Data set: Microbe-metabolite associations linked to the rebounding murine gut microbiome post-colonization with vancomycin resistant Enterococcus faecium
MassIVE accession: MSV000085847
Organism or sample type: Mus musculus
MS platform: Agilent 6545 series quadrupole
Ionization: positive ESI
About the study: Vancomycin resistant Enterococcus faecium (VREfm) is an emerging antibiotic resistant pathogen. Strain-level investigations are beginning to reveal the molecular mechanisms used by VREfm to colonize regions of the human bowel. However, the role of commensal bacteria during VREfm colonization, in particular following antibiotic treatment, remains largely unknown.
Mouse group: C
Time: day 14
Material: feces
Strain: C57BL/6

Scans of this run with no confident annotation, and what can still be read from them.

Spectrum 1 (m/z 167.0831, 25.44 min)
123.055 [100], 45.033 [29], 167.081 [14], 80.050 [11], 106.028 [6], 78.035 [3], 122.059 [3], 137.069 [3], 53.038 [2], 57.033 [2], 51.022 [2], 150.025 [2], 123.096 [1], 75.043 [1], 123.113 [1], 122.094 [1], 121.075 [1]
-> Likely formula C8H10N2O2 ([M+H]+, ion C8H11N2O2+). Estimated probability 0.88.
Assigned peaks: 167.081 C8H11N2O2+ precursor; 123.055 C6H7N2O+; 106.028 C6H4NO+; 80.050 C5H6N+; 45.033 C2H5O+

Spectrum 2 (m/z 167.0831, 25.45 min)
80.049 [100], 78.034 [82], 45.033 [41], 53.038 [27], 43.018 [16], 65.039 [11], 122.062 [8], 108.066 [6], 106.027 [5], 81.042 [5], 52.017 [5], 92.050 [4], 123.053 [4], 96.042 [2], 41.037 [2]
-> Likely formula C8H10N2O2 ([M+H]+, ion C8H11N2O2+). Estimated probability 0.80.
Ranked candidates for C8H10N2O2 [M+H]+: 0.21 N-(2-hydroxyethyl)pyridine-3-carboxamide, O=C(NCCO)c1cccnc1; 0.04 N-(1-hydroxyethyl)pyridine-3-carboxamide, CC(O)NC(=O)c1cccnc1; 0.75 something else
Assigned peaks: 92.050 C6H6N+; 80.049 C5H6N+; 78.034 C5H4N+; 65.039 C5H5+; 53.038 C4H5+; 45.033 C2H5O+; 43.018 C2H3O+

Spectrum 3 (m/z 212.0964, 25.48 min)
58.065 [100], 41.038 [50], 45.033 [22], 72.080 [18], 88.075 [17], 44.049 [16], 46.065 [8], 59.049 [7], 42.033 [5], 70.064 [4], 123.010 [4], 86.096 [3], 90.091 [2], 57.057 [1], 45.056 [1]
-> [M]+ of C7H18NO4S, probably C[N+](C)(CCO)CCCS(=O)(=O)[O-]. Estimated probability 0.81.
Ranked candidates for C7H17NO4S [M]+: 0.81 C[N+](C)(CCO)CCCS(=O)(=O)[O-]; 0.19 something else
Assigned peaks: 123.010 C3H7O3S+; 88.075 C4H10NO+; 72.080 C4H10N+; 70.064 C4H8N+; 59.049 C3H7O+; 58.065 C3H8N+ dimethyliminium; 46.065 C2H8N+; 45.033 C2H5O+; 44.049 C2H6N+; 42.033 C2H4N+; 41.038 C3H5+

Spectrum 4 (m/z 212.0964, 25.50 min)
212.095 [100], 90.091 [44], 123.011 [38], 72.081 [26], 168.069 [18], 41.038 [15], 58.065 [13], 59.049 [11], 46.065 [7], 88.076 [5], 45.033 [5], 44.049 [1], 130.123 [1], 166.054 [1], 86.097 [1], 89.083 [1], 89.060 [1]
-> Ion formula C7H18NO4S+; adduct and structure open. Estimated probability 1.00.
Ranked candidates for C7H17NO4S [M+H]+: 0.30 C[N+](C)(CCO)CCCS(=O)(=O)[O-]; 0.70 something else
Assigned peaks: 212.095 C7H18NO4S+ precursor; 168.069 C5H14NO3S+; 123.011 C3H7O3S+; 90.091 C4H12NO+; 88.076 C4H10NO+; 72.081 C4H10N+; 59.049 C3H7O+; 58.065 C3H8N+; 46.065 C2H8N+; 45.033 C2H5O+; 41.038 C3H5+

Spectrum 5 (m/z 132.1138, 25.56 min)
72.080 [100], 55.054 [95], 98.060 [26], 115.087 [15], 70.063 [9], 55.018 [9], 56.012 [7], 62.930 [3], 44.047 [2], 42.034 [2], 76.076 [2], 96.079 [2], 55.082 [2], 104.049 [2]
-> Tentatively N-carbamoylputrescine, NCCCCNC(N)=O (C5H13N3O, [M+H]+). Estimated probability 0.70.
Ranked candidates for C5H13N3O [M+H]+: 0.70 N-carbamoylputrescine, NCCCCNC(N)=O; 0.30 something else
Assigned peaks: 115.087 C5H11N2O+; 72.080 C4H10N+; 56.012 C2H2NO+; 55.054 C4H7+; 55.018 C3H3O+

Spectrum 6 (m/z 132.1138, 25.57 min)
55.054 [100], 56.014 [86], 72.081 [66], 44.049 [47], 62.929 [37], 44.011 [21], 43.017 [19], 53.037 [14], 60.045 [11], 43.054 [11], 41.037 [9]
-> Tentatively N-carbamoylputrescine, NCCCCNC(N)=O (C5H13N3O, [M+H]+). Estimated probability 0.63.
Ranked candidates for C5H13N3O [M+H]+: 0.63 N-carbamoylputrescine, NCCCCNC(N)=O; 0.37 something else
Assigned peaks: 72.081 C4H10N+; 60.045 C2H6NO+; 56.014 C2H2NO+; 55.054 C4H7+; 44.049 C2H6N+; 43.054 C3H7+

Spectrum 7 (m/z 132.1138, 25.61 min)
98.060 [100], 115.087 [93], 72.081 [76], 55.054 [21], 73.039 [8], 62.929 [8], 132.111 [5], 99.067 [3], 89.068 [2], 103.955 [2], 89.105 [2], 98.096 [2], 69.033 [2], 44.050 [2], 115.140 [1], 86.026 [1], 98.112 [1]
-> Ion formula C5H14N3O+; adduct and structure open. Class: Carboximidic acids and derivatives. Estimated probability 1.00.
Assigned peaks: 115.087 C5H11N2O+; 73.039 C2H5N2O+; 72.081 C4H10N+; 55.054 C4H7+

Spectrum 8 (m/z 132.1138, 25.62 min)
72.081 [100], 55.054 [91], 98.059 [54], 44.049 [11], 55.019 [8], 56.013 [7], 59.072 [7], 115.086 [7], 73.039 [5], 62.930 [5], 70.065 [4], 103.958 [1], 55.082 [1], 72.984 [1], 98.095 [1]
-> Tentatively N-carbamoylputrescine, NCCCCNC(N)=O (C5H13N3O, [M+H]+). Estimated probability 0.70.
Ranked candidates for C5H13N3O [M+H]+: 0.70 N-carbamoylputrescine, NCCCCNC(N)=O; 0.30 something else
Assigned peaks: 115.086 C5H11N2O+; 73.039 C2H5N2O+; 72.081 C4H10N+; 70.065 C4H8N+; 56.013 C2H2NO+; 55.054 C4H7+; 44.049 C2H6N+

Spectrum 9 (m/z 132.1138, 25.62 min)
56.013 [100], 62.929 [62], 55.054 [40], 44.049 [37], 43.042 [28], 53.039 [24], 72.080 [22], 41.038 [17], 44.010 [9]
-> Tentatively N-carbamoylputrescine, NCCCCNC(N)=O (C5H13N3O, [M+H]+). Estimated probability 0.62.
Ranked candidates for C5H13N3O [M+H]+: 0.62 N-carbamoylputrescine, NCCCCNC(N)=O; 0.38 something else
Assigned peaks: 72.080 C4H10N+; 56.013 C2H2NO+; 55.054 C4H7+; 53.039 C4H5+; 44.049 C2H6N+; 41.038 C3H5+

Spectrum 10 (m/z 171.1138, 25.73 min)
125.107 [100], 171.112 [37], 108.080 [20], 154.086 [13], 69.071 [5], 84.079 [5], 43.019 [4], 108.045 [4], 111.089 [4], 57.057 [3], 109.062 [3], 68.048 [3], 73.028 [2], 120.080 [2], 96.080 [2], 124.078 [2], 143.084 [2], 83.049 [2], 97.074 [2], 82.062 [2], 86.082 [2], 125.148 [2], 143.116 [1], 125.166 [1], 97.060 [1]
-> Likely formula C8H14N2O2 ([M+H]+, ion C8H15N2O2+). Class: Carboxylic acids and derivatives. Estimated probability 0.88.
Assigned peaks: 171.112 C8H15N2O2+ precursor; 154.086 C8H12NO2+; 125.107 C7H13N2+; 108.080 C7H10N+; 43.019 C2H3O+

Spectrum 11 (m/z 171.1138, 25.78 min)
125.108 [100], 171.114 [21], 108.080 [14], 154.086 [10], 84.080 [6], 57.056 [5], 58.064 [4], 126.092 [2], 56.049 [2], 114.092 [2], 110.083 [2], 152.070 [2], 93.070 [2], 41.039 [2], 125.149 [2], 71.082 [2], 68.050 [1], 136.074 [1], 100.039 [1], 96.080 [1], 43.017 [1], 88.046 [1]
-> Likely formula C8H14N2O2 ([M+H]+, ion C8H15N2O2+). Estimated probability 0.89.
Assigned peaks: 171.114 C8H15N2O2+ precursor; 154.086 C8H12NO2+; 125.108 C7H13N2+; 108.080 C7H10N+; 84.080 C5H10N+

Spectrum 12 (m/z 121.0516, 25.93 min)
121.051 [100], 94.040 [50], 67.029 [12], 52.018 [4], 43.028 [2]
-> [M+H]+ of C5H4N4, probably Purine, c1ncc2nc[nH]c2n1. Estimated probability 0.86.
Ranked candidates for C5H4N4 [M+H]+: 0.86 Purine, c1ncc2nc[nH]c2n1; 0.14 something else
Assigned peaks: 121.051 C5H5N4+ precursor; 94.040 C4H4N3+; 67.029 C3H3N2+; 52.018 C3H2N+

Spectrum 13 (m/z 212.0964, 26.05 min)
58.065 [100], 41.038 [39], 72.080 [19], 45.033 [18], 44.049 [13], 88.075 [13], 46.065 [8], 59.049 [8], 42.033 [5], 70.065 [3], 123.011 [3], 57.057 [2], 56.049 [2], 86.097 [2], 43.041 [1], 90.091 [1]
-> [M]+ of C7H18NO4S, probably C[N+](C)(CCO)CCCS(=O)(=O)[O-]. Class: Organic sulfonic acids and derivatives. Estimated probability 0.81.
Ranked candidates for C7H17NO4S [M]+: 0.81 C[N+](C)(CCO)CCCS(=O)(=O)[O-]; 0.19 something else
Assigned peaks: 88.075 C4H10NO+; 72.080 C4H10N+; 59.049 C3H7O+; 58.065 C3H8N+ dimethyliminium; 46.065 C2H8N+; 45.033 C2H5O+; 44.049 C2H6N+; 42.033 C2H4N+; 41.038 C3H5+

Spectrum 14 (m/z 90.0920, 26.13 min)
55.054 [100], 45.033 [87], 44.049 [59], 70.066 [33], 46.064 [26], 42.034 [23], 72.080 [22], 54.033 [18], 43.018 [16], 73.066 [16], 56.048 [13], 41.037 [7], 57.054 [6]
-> Tentatively Dimethylethanolamine, CN(C)CCO (C4H11NO, [M+H]+). Estimated probability 0.56.
Ranked candidates for C4H11NO [M+H]+: 0.56 Dimethylethanolamine, CN(C)CCO; 0.15 3-aminobutan-2-ol, CC(N)C(C)O; 0.29 something else
Assigned peaks: 72.080 C4H10N+; 55.054 C4H7+; 45.033 C2H5O+; 44.049 C2H6N+; 43.018 C2H3O+; 42.034 C2H4N+

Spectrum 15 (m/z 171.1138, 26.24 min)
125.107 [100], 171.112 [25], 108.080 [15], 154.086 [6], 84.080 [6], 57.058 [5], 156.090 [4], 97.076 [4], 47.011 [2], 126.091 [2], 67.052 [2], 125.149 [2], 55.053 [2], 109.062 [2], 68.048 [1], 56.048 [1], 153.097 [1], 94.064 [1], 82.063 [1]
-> Likely formula C8H14N2O2 ([M+H]+, ion C8H15N2O2+). Estimated probability 0.90.
Assigned peaks: 171.112 C8H15N2O2+ precursor; 154.086 C8H12NO2+; 125.107 C7H13N2+; 108.080 C7H10N+; 97.076 C5H9N2+; 84.080 C5H10N+

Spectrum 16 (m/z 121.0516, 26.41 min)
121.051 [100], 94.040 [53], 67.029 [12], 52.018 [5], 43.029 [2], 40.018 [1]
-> [M+H]+ of C5H4N4, probably Purine, c1ncc2nc[nH]c2n1. Estimated probability 0.86.
Ranked candidates for C5H4N4 [M+H]+: 0.86 Purine, c1ncc2nc[nH]c2n1; 0.14 something else
Assigned peaks: 121.051 C5H5N4+ precursor; 94.040 C4H4N3+; 67.029 C3H3N2+; 52.018 C3H2N+
